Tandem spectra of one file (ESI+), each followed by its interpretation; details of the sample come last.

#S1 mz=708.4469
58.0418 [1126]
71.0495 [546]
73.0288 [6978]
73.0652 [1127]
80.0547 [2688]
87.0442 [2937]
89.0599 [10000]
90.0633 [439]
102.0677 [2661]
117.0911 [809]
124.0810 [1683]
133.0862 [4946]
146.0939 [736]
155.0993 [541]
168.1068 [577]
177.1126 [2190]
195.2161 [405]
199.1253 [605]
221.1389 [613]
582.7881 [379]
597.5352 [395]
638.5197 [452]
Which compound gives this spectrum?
By mass alone: 133.0862 C6H13O3+, 117.0911 C6H13O2+, 89.0599 C4H9O2+, 87.0442 C4H7O2+, 73.0652 C4H9O+, 73.0288 C3H5O2+, 71.0495 C4H7O+. Formula candidates: C35H67NO11P+ (score 0.36, explains 78%). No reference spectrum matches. RT 3.9 min.

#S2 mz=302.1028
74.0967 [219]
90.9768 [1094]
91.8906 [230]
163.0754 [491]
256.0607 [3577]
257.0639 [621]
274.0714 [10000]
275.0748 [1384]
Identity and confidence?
Losses from the precursor: C2H4 to 274.0714, C2H6O to 256.0607. Assigned ions: 274.0714 C14H12NO5+, 256.0607 C14H10NO4+, 163.0754 C10H11O2+. Ion formula probably C16H16NO5+. RT 4.0 min.
Candidates for C16H15NO5 [M+H]+, with the chance of each: CCOC(=O)c1cn2c(cc1=O)-c1cc(O)c(O)cc1CC2, p=7%; CCOC(=O)c1cn2c3c(cc(OC)cc3c1=O)C(=O)CC2, p=7%; not listed, p=86%

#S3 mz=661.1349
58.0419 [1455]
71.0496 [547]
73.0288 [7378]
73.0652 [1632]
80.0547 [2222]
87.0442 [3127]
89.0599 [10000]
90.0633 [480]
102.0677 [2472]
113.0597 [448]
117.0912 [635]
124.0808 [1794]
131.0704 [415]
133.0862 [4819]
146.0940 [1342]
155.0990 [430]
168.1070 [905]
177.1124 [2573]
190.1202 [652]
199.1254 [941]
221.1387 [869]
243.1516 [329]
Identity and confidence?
By mass alone: 133.0862 C6H13O3+, 117.0912 C6H13O2+, 89.0599 C4H9O2+, 87.0442 C4H7O2+, 73.0652 C4H9O+, 73.0288 C3H5O2+, 71.0496 C4H7O+. No confident formula. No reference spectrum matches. RT 4.0 min.

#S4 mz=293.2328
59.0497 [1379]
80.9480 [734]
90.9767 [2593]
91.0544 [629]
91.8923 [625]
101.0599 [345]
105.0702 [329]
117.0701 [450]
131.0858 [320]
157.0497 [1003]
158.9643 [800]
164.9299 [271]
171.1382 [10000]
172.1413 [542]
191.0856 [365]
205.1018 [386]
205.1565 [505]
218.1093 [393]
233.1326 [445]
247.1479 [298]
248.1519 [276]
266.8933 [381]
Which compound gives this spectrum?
Ion formula probably C15H33O5+. Some main peaks are unassigned, so the spectrum may be mixed. RT 3.8 min.

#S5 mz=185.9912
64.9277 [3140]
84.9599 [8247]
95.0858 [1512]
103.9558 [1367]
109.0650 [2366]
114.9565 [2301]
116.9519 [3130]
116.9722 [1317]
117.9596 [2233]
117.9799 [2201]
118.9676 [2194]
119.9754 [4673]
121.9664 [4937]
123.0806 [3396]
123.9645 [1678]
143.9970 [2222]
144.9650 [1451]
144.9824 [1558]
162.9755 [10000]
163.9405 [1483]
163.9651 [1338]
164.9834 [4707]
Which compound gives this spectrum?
Reads as inorganic or metal-containing ion. RT 4.0 min.

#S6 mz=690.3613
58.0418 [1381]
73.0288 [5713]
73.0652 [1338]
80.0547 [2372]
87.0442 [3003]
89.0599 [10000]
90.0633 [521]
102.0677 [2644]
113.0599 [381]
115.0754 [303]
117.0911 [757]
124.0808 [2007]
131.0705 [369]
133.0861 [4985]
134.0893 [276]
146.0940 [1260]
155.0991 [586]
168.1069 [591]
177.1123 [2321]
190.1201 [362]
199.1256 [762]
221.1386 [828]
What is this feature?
By mass alone: 133.0861 C6H13O3+, 117.0911 C6H13O2+, 89.0599 C4H9O2+, 87.0442 C4H7O2+, 73.0652 C4H9O+, 73.0288 C3H5O2+. No confident formula. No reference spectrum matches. RT 3.8 min.

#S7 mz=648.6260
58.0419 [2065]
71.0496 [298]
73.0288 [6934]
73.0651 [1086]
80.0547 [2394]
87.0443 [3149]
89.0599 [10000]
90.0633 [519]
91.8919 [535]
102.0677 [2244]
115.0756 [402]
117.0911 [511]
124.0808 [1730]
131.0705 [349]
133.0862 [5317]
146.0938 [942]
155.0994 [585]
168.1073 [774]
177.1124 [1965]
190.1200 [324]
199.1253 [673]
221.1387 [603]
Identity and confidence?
By mass alone: 133.0862 C6H13O3+, 117.0911 C6H13O2+, 89.0599 C4H9O2+, 87.0443 C4H7O2+, 73.0651 C4H9O+, 73.0288 C3H5O2+. No confident formula. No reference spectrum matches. RT 4.0 min.

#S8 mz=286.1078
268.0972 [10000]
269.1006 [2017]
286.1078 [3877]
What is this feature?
Losses from the precursor: H2O to 268.0972. Likely Coumarin 343, O=C(O)c1cc2cc3c4c(c2oc1=O)CCCN4CCC3 (C16H15NO4, [M+H]+). Likely class: Coumarins and derivatives. RT 4.1 min.
Candidates for C16H15NO4 [M+H]+, with the chance of each: Coumarin 343, O=C(O)c1cc2cc3c4c(c2oc1=O)CCCN4CCC3, p=82%; not listed, p=18%

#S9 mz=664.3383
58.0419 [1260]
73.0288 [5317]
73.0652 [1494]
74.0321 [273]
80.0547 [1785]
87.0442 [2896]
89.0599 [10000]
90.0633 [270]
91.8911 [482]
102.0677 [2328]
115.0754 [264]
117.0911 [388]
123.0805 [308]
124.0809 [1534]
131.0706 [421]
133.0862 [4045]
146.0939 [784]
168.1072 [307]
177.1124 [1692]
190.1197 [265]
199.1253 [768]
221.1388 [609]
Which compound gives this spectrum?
By mass alone: 133.0862 C6H13O3+, 89.0599 C4H9O2+, 87.0442 C4H7O2+, 73.0652 C4H9O+, 73.0288 C3H5O2+. No confident formula. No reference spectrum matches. RT 4.0 min.

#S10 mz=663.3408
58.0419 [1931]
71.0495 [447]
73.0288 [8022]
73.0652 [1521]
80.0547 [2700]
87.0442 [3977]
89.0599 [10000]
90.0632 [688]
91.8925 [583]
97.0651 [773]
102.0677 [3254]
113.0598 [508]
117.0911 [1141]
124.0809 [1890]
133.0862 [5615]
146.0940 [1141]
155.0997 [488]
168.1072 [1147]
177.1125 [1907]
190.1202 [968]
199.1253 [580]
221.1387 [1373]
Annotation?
By mass alone: 133.0862 C6H13O3+, 117.0911 C6H13O2+, 113.0598 C6H9O2+, 97.0651 C6H9O+, 89.0599 C4H9O2+, 87.0442 C4H7O2+, 73.0652 C4H9O+, 73.0288 C3H5O2+. No confident formula. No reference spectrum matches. RT 4.1 min.

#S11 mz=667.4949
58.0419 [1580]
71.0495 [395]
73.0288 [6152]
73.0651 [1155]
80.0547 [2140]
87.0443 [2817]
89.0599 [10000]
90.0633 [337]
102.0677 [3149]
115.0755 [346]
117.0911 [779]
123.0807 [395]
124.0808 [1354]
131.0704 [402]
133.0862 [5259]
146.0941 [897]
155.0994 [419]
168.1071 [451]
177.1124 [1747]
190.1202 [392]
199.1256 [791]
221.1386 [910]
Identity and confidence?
By mass alone: 133.0862 C6H13O3+, 117.0911 C6H13O2+, 89.0599 C4H9O2+, 87.0443 C4H7O2+, 73.0651 C4H9O+, 73.0288 C3H5O2+. No confident formula. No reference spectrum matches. RT 4.0 min.

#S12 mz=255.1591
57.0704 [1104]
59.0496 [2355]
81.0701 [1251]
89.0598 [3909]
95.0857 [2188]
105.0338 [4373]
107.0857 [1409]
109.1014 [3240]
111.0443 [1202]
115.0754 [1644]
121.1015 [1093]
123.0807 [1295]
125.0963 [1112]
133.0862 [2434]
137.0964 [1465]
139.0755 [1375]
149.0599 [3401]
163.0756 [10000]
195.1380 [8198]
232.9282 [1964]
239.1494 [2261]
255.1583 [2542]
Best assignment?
Losses from the precursor: C2H4O2 to 195.1380, C6H10O4 to 109.1014. Ion formula probably C14H23O4+. RT 4.1 min.
Candidates for C14H22O4 [M+H]+, with the chance of each: CC(=O)OCC1C(C)C=CC(C)C1COC(C)=O, p=10%; not listed, p=90%

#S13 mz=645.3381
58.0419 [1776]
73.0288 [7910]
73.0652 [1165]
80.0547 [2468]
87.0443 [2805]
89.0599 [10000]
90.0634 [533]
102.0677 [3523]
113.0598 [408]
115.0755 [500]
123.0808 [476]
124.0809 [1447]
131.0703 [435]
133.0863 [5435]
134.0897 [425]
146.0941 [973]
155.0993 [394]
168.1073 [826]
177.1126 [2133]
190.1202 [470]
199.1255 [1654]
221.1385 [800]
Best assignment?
By mass alone: 133.0863 C6H13O3+, 89.0599 C4H9O2+, 87.0443 C4H7O2+, 73.0652 C4H9O+, 73.0288 C3H5O2+. No confident formula. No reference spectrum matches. RT 4.1 min.

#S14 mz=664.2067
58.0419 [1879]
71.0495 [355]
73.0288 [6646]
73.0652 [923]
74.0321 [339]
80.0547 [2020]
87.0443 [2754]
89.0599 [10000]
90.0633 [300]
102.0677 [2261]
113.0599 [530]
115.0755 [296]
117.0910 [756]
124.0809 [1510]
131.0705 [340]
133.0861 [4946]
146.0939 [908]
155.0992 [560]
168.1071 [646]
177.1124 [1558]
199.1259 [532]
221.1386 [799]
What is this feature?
By mass alone: 133.0861 C6H13O3+, 117.0910 C6H13O2+, 113.0599 C6H9O2+, 89.0599 C4H9O2+, 87.0443 C4H7O2+, 73.0652 C4H9O+, 73.0288 C3H5O2+. No confident formula. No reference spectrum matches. RT 3.9 min.

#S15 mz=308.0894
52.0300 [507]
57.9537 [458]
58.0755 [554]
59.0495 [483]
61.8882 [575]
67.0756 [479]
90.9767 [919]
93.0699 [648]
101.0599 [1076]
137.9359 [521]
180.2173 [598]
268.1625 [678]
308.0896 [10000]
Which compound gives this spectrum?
Ion formula C16H15NNaO4+; adduct and structure open. Another ion of the same compound would help confirm this. RT 4.1 min.

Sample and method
Mass spectrometer: Q Exactive
Preparation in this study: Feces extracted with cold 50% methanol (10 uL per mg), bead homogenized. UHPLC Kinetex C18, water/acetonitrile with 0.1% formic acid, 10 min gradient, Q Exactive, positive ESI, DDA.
Method: C18 positive mode DDA Q Exactive
Run type: pooled QC
Project: Maternal Infant Mouse Antibiotics
